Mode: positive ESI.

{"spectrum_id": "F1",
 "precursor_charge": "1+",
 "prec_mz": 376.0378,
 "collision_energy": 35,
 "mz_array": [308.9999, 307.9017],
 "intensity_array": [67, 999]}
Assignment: Composition C15H17Cl3N3O2+; not identified further. This scan alone may not settle the call. Much of the strong signal is not assigned to this ion. Elutes at 1369 s.

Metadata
Study organism: Cucurbita maxima
Mass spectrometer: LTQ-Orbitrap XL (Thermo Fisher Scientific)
Sample metadata: tissue: fruit; organism: Cucurbita maxima; treatment: raw; isolate: KDRI2022_SE67_CM0001
Dataset: LC-MS analysis of boiled squash
Repository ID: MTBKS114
